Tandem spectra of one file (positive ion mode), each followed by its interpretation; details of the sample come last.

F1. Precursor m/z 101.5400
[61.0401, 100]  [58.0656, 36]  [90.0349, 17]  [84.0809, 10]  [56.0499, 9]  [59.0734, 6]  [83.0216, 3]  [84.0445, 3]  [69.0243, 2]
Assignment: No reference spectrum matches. Formula: undetermined. Eluted at 0.2 min.

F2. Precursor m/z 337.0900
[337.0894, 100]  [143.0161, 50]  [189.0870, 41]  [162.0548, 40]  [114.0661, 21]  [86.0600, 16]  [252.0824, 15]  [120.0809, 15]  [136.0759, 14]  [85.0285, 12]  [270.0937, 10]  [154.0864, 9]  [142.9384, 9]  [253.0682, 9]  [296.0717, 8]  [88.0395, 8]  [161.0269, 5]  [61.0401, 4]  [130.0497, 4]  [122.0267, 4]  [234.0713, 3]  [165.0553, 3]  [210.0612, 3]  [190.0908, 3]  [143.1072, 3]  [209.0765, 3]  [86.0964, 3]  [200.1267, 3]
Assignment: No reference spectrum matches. Formula: undetermined. Small ions: 154.0864 C8H12NO2+, 143.1072 C8H15O2+, 136.0759 C8H10NO+, 130.0497 C5H8NO3+, 120.0809 C8H10N+, 114.0661 C4H8N3O+, 88.0395 C3H6NO2+, 86.0964 C5H12N+, 86.0600 C4H8NO+, 85.0285 C4H5O2+. Eluted at 0.6 min.

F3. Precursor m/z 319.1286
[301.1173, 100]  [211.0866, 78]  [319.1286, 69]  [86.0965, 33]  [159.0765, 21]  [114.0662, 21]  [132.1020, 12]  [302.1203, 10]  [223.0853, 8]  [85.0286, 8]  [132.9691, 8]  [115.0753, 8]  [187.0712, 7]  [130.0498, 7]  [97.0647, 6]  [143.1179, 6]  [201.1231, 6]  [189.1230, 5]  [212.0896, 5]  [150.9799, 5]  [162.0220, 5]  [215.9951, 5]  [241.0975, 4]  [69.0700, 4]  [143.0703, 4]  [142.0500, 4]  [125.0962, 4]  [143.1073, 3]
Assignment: Best ion formula, uncertain: C16H19N2O5+. Confidence 0.52. Eluted at 0.7 min.
Fragment ions: 319.1286: C16H19N2O5+ precursor; 301.1173: C16H17N2O4+ loss of H2O; 241.0975: C14H13N2O2+ loss of C2H6O3; 211.0866: C13H11N2O+ loss of C3H8O4; 187.0712: C7H11N2O4+ loss of C9H8O; 159.0765: C6H11N2O3+ loss of C10H8O2; 132.1020: C6H14NO2+ loss of C10H5NO3; 130.0498: C5H8NO3+ loss of C11H11NO2; 115.0753: C6H11O2+; 97.0647: C6H9O+; 86.0965: C5H12N+; 85.0286: C4H5O2+; 69.0700: C5H9+

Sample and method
Organism or sample type: Homo sapiens
Instrument: Q Exactive
Preparation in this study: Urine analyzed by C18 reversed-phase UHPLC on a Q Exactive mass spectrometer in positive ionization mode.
Clinical group: healthy
Method: C18 RP-UHPLC positive mode, Q Exactive
Material: urine
Project: SEED Grants - - Urine
Tags: GNPS, Urine, SEED Grants, Metabolomics
